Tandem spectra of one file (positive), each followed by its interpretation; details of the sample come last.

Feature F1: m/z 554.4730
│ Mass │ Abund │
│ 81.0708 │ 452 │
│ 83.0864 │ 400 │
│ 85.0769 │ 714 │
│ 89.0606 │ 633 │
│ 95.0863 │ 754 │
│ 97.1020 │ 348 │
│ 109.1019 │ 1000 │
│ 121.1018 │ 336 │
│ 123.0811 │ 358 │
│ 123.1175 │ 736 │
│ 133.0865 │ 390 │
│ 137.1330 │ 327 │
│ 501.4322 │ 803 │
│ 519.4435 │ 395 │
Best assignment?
Low-mass fragments fit 137.1330 C10H17+, 133.0865 C6H13O3+, 123.1175 C9H15+, 123.0811 C8H11O+, 121.1018 C9H13+, 109.1019 C8H13+, 97.1020 C7H13+, 95.0863 C7H11+, 89.0606 C4H9O2+, 85.0769 C4H9N2+, 83.0864 C6H11+, 81.0708 C6H9+. RT 491 s.

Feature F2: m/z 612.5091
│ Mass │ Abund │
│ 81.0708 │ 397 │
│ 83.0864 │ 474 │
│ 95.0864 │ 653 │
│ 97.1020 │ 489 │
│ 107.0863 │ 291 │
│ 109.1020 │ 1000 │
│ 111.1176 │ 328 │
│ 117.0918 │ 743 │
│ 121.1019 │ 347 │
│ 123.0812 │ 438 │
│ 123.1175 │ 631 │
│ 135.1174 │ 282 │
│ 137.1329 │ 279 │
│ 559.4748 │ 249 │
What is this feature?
Ion C32H70NO9+, likely [M+NH4]+ of C32H66O9; structure open. A better scan would help confirm this. Confidence 0.72. RT 491 s.
Peaks: 81.0708 C6H9+ | 83.0864 C6H11+ | 95.0864 C7H11+ | 97.1020 C7H13+ | 107.0863 C8H11+ | 109.1020 C8H13+ | 111.1176 C8H15+ | 117.0918 C6H13O2+ | 121.1019 C9H13+ | 123.0812 C8H11O+ | 123.1175 C9H15+ | 135.1174 C10H15+ | 137.1329 C10H17+
Structure candidates for C32H66O9 [M+NH4]+, most likely first: CCCCCCCCCCCCCCCCOCCOCCOCCOCCOCCOCCOCCOCCO, p=38% | not listed, p=62%

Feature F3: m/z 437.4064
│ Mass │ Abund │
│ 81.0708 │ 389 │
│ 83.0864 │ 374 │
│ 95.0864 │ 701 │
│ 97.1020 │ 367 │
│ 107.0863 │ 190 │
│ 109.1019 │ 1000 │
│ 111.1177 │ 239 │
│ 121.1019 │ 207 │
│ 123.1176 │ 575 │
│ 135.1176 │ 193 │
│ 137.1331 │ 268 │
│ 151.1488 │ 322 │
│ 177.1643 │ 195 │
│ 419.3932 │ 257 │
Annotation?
Low-mass fragments fit 151.1488 C11H19+, 137.1331 C10H17+, 135.1176 C10H15+, 123.1176 C9H15+, 121.1019 C9H13+, 111.1177 C8H15+, 109.1019 C8H13+, 107.0863 C8H11+, 97.1020 C7H13+, 95.0864 C7H11+, 83.0864 C6H11+, 81.0708 C6H9+. RT 492 s.

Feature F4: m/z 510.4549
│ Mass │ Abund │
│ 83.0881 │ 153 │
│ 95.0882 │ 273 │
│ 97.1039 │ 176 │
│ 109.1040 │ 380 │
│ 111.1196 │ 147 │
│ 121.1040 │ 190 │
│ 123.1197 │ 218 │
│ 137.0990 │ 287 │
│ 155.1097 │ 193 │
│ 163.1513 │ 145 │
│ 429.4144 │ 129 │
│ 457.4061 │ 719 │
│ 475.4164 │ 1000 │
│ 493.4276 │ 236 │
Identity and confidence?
Best ion formula, uncertain: C31H60NO4+. Some main peaks are unassigned, so the spectrum may be mixed. RT 493 s.

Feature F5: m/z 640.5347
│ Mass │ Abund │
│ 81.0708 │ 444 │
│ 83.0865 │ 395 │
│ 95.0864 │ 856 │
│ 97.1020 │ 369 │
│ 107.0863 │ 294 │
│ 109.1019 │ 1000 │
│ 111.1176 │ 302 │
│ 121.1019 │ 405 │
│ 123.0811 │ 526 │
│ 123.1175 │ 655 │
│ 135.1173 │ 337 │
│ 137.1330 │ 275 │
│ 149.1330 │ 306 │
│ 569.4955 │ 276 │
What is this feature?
Tentative formulas, best first: C41H70NO4+ 0.37. Low-mass fragments fit 149.1330 C11H17+, 137.1330 C10H17+, 135.1173 C10H15+, 123.1175 C9H15+, 123.0811 C8H11O+, 121.1019 C9H13+, 111.1176 C8H15+, 109.1019 C8H13+, 107.0863 C8H11+, 97.1020 C7H13+, 95.0864 C7H11+, 83.0865 C6H11+, 81.0708 C6H9+. RT 493 s.

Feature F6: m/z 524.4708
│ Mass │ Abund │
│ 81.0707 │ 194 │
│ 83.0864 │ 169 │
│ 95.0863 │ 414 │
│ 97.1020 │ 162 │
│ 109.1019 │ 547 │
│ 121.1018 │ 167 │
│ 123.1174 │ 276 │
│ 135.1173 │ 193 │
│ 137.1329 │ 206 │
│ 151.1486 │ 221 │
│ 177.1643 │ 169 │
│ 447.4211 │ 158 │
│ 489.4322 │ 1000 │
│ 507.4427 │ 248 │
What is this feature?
Ion C32H62NO4+, likely [M+NH4]+ of C32H58O4; structure open. Confidence 0.79. RT 495 s.
Peaks: 81.0707 C6H9+ | 83.0864 C6H11+ | 95.0863 C7H11+ | 97.1020 C7H13+ | 109.1019 C8H13+ | 121.1018 C9H13+ | 123.1174 C9H15+ | 135.1173 C10H15+ | 137.1329 C10H17+ | 151.1486 C11H19+ | 177.1643 C13H21+ | 447.4211 C30H55O2+ loss of C2H7NO2 | 489.4322 C32H57O3+ loss of H2O + NH3 | 507.4427 C32H59O4+ loss of NH3

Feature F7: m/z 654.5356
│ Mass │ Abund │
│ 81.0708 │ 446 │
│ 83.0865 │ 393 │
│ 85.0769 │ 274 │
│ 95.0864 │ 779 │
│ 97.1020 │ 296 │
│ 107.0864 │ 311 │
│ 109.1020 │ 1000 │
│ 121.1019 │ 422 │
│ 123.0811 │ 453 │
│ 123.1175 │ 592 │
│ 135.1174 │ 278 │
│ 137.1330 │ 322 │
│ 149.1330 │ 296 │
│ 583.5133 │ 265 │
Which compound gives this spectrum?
Best ion formula, uncertain: C42H69N3NaO+. Confidence 0.54. RT 495 s.
Peaks: 81.0708 C6H9+ | 83.0865 C6H11+ | 85.0769 C4H9N2+ | 95.0864 C7H11+ | 97.1020 C7H13+ | 107.0864 C8H11+ | 109.1020 C8H13+ | 121.1019 C9H13+ | 123.0811 C8H11O+ | 123.1175 C9H15+ | 135.1174 C10H15+ | 137.1330 C10H17+ | 149.1330 C11H17+

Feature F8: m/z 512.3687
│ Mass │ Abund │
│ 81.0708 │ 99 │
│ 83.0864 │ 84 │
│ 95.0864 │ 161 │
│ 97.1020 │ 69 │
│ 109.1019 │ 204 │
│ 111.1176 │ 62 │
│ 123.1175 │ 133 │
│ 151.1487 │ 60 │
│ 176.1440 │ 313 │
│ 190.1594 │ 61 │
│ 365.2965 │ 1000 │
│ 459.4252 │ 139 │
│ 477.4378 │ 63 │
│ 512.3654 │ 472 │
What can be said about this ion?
Low-mass fragments fit 151.1487 C11H19+, 123.1175 C9H15+, 111.1176 C8H15+, 109.1019 C8H13+, 97.1020 C7H13+, 95.0864 C7H11+, 83.0864 C6H11+, 81.0708 C6H9+. RT 497 s.

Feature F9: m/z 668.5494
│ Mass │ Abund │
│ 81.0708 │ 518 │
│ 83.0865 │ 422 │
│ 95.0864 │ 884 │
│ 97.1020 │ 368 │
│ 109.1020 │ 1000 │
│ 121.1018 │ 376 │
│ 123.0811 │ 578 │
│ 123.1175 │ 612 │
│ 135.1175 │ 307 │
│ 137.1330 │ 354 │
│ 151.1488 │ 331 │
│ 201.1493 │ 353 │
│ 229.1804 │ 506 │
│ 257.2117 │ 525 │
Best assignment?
Tentative formulas, best first: C39H74NO7+ 0.83. Under C39H74NO7+: fragments: 257.2117 C15H29O3+, 229.1804 C13H25O3+, 201.1493 C11H21O3+, 151.1488 C11H19+, 137.1330 C10H17+, 135.1175 C10H15+, 123.1175 C9H15+, 123.0811 C8H11O+, 121.1018 C9H13+, 109.1020 C8H13+, 97.1020 C7H13+, 95.0864 C7H11+, 83.0865 C6H11+, 81.0708 C6H9+. RT 497 s.

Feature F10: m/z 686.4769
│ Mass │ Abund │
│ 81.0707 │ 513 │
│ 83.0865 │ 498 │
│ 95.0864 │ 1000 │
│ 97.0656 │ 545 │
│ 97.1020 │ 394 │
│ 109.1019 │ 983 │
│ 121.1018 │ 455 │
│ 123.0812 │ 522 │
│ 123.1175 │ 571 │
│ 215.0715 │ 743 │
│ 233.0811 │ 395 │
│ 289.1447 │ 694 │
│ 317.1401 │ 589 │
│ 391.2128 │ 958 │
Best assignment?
Tentative formulas, best first: C37H69NO8P+ 0.66; C39H64N3O7+ 0.26. Top candidate: [M+H]+ of C37H68NO8P. Under C37H69NO8P+: assigned ions: 317.1401 C18H21O5+, 289.1447 C17H21O4+, 233.0811 C13H13O4+, 215.0715 C13H11O3+, 123.1175 C9H15+, 123.0812 C8H11O+, 121.1018 C9H13+, 109.1019 C8H13+, 97.1020 C7H13+, 97.0656 C6H9O+, 95.0864 C7H11+, 83.0865 C6H11+, 81.0707 C6H9+. RT 498 s.

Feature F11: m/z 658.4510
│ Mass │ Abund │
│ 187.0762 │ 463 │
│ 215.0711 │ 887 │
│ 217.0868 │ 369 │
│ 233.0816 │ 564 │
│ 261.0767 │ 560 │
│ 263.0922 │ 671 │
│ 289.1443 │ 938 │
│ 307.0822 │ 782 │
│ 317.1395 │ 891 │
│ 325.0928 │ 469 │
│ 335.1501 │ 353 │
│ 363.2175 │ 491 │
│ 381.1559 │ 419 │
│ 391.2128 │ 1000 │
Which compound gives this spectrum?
Unassigned. RT 499 s.

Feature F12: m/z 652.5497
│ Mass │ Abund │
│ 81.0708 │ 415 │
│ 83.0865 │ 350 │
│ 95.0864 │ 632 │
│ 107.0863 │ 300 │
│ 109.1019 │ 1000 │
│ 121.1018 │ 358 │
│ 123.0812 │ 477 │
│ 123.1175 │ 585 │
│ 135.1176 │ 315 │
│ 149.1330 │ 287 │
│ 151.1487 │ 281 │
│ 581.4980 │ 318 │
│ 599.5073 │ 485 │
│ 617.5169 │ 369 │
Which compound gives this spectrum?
Low-mass fragments fit 151.1487 C11H19+, 149.1330 C11H17+, 135.1176 C10H15+, 123.1175 C9H15+, 123.0812 C8H11O+, 121.1018 C9H13+, 109.1019 C8H13+, 107.0863 C8H11+, 95.0864 C7H11+, 83.0865 C6H11+, 81.0708 C6H9+. RT 499 s.

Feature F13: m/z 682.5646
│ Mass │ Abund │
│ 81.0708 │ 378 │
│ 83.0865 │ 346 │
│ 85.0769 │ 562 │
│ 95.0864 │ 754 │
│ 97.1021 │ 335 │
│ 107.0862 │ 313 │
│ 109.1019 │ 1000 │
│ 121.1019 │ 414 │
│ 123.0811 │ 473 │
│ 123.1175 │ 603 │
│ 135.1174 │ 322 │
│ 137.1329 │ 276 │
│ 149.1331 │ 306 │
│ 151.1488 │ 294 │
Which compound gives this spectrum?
Tentative formulas, best first: C40H76NO7+ 0.89. Top candidate: [M+H]+ of C40H75NO7. Under C40H76NO7+: fragment formulas: 151.1488 C11H19+, 149.1331 C11H17+, 137.1329 C10H17+, 135.1174 C10H15+, 123.1175 C9H15+, 123.0811 C8H11O+, 121.1019 C9H13+, 109.1019 C8H13+, 107.0862 C8H11+, 97.1021 C7H13+, 95.0864 C7H11+, 83.0865 C6H11+, 81.0708 C6H9+. RT 500 s.

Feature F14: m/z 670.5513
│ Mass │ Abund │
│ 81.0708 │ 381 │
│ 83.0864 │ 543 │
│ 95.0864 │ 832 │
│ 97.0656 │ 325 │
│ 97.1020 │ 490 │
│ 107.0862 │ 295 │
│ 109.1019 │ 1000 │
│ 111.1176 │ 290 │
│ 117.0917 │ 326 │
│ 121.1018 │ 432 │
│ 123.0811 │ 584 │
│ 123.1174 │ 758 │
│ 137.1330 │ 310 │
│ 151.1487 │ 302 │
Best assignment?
Low-mass fragments fit 151.1487 C11H19+, 137.1330 C10H17+, 123.1174 C9H15+, 123.0811 C8H11O+, 121.1018 C9H13+, 117.0917 C6H13O2+, 111.1176 C8H15+, 109.1019 C8H13+, 107.0862 C8H11+, 97.1020 C7H13+, 97.0656 C6H9O+, 95.0864 C7H11+, 83.0864 C6H11+, 81.0708 C6H9+. RT 501 s.

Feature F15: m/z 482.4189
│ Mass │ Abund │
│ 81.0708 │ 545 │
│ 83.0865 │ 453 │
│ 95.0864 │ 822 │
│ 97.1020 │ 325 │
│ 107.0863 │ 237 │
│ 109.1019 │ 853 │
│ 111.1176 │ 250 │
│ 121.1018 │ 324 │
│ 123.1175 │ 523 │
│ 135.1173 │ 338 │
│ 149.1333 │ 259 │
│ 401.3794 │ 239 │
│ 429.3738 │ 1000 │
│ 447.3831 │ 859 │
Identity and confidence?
Losses from the precursor: H2O + NH3 to 447.3831. Low-mass fragments fit 149.1333 C11H17+, 135.1173 C10H15+, 123.1175 C9H15+, 121.1018 C9H13+, 111.1176 C8H15+, 109.1019 C8H13+, 107.0863 C8H11+, 97.1020 C7H13+, 95.0864 C7H11+, 83.0865 C6H11+, 81.0708 C6H9+. RT 501 s.

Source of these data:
Organisms in the study include: Epicoccum, Bacillus
MS platform: Q Exactive
Preparation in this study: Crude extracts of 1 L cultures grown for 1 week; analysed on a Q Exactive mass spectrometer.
Material: crude extract of culture
Time: 1 week
Dataset: Florida Citrus Strains crude extracts - 02212020
